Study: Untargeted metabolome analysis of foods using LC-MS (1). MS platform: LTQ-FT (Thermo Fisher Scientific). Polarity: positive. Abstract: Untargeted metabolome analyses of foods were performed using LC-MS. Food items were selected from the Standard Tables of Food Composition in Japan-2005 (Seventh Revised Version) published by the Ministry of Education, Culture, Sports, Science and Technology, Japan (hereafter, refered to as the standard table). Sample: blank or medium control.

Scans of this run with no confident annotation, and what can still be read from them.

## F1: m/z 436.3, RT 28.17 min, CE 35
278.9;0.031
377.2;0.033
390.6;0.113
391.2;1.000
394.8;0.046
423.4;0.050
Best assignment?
Best ion formula, uncertain: C26H46NO4+. This spectrum alone may not be enough to confirm it.

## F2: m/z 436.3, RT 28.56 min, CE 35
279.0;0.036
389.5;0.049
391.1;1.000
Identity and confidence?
Best ion formula, uncertain: C26H46NO4+. This spectrum alone may not be enough to confirm it.

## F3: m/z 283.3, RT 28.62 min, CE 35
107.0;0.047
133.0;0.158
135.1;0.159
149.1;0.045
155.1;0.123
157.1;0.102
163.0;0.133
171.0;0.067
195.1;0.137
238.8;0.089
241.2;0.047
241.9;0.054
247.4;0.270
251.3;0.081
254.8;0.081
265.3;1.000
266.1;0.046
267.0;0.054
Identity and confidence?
Best ion formula, uncertain: C18H35O2+. This spectrum alone may not be enough to confirm it.

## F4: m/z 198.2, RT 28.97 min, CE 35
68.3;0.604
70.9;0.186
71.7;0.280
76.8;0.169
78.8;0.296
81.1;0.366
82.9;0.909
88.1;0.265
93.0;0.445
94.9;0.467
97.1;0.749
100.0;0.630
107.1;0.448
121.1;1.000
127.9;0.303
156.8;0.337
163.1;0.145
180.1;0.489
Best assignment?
Best ion formula, uncertain: C12H24NO+. This spectrum alone may not be enough to confirm it.

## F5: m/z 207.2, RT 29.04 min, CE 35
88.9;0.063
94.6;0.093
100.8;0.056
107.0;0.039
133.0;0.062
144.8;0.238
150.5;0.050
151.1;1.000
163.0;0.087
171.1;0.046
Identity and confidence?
Best ion formula, uncertain: C10H23O4+. This spectrum alone may not be enough to confirm it.

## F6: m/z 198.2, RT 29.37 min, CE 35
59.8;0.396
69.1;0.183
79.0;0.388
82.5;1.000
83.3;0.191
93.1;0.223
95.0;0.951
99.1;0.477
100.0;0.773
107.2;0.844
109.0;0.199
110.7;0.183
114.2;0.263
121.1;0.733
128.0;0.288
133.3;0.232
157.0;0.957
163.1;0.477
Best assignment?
Best ion formula, uncertain: C12H24NO+. This spectrum alone may not be enough to confirm it. The spectrum may be mixed.

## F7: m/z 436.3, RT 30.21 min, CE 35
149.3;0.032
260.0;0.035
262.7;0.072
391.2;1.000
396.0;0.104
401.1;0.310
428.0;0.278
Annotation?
Best ion formula, uncertain: C26H46NO4+. This spectrum alone may not be enough to confirm it.

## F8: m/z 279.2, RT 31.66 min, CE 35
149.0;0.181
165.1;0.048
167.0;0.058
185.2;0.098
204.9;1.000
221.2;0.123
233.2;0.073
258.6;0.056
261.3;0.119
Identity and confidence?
Best ion formula, uncertain: C16H23O4+. This spectrum alone may not be enough to confirm it.

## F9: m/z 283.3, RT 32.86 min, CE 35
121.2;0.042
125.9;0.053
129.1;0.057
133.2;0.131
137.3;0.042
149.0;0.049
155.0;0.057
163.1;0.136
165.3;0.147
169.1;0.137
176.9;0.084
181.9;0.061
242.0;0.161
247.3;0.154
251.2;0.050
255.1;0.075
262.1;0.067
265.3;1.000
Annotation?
Best ion formula, uncertain: C18H35O2+. This spectrum alone may not be enough to confirm it.

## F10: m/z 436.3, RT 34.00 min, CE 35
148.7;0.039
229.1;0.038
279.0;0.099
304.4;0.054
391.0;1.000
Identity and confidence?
Best ion formula, uncertain: C26H46NO4+. This spectrum alone may not be enough to confirm it.

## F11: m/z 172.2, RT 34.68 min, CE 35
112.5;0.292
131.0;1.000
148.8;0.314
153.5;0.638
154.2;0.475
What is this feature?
Best ion formula, uncertain: C10H22NO+. This spectrum alone may not be enough to confirm it.

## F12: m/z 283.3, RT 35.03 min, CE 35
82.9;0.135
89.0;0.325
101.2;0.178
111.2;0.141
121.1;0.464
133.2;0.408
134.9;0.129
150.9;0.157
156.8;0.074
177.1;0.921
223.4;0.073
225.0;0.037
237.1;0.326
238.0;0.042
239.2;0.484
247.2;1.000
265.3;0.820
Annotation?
Best ion formula, uncertain: C18H35O2+. This spectrum alone may not be enough to confirm it.

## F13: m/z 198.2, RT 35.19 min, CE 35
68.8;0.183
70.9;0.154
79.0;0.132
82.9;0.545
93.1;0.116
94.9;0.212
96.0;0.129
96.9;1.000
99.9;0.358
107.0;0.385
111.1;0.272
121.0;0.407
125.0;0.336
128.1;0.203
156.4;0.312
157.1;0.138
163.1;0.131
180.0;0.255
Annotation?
Best ion formula, uncertain: C12H24NO+. This spectrum alone may not be enough to confirm it.

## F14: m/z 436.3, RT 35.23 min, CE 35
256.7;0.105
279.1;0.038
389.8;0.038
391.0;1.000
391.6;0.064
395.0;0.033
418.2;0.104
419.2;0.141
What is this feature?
Best ion formula, uncertain: C26H46NO4+. This spectrum alone may not be enough to confirm it.

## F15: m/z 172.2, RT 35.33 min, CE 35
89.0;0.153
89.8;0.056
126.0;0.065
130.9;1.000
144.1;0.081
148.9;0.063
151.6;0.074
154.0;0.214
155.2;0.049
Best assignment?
Best ion formula, uncertain: C10H22NO+. This spectrum alone may not be enough to confirm it.

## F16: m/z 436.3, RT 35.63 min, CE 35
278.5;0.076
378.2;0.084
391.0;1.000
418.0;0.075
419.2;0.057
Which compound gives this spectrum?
Best ion formula, uncertain: C26H46NO4+. This spectrum alone may not be enough to confirm it.

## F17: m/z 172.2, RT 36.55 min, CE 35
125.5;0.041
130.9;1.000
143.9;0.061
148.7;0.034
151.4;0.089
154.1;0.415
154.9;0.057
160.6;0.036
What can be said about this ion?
Best ion formula, uncertain: C10H22NO+. This spectrum alone may not be enough to confirm it.

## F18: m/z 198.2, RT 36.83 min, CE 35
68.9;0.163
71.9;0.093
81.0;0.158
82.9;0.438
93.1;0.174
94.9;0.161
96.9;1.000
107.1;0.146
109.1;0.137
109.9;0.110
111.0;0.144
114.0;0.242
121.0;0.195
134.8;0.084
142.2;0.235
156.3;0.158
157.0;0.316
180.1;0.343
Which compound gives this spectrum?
Best ion formula, uncertain: C12H24NO+. This spectrum alone may not be enough to confirm it.

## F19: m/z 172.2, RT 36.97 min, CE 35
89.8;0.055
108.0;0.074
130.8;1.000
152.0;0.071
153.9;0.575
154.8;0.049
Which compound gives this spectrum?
Best ion formula, uncertain: C10H22NO+. This spectrum alone may not be enough to confirm it.

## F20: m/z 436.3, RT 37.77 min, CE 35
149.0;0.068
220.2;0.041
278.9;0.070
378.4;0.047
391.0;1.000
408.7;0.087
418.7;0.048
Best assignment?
Best ion formula, uncertain: C26H46NO4+. This spectrum alone may not be enough to confirm it.

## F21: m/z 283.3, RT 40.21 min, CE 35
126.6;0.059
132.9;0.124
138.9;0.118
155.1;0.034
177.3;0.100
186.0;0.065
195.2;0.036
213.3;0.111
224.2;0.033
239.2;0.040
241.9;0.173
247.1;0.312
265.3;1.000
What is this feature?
Best ion formula, uncertain: C18H35O2+. This spectrum alone may not be enough to confirm it.

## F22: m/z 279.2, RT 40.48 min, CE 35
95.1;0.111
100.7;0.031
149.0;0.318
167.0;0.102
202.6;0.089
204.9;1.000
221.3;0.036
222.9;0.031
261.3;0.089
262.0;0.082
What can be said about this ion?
Best ion formula, uncertain: C16H23O4+. This spectrum alone may not be enough to confirm it.

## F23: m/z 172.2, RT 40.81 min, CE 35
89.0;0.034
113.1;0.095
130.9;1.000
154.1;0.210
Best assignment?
Best ion formula, uncertain: C10H22NO+. This spectrum alone may not be enough to confirm it.

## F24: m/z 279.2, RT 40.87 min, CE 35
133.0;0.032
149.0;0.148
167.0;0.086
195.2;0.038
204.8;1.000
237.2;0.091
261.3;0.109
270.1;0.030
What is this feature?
Best ion formula, uncertain: C16H23O4+. This spectrum alone may not be enough to confirm it.

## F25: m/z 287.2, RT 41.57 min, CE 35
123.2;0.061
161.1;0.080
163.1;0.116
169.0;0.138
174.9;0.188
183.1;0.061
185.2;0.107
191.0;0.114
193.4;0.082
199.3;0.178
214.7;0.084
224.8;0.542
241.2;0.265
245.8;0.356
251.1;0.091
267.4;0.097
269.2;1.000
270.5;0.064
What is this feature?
Best ion formula, uncertain: C16H31O4+. This spectrum alone may not be enough to confirm it.
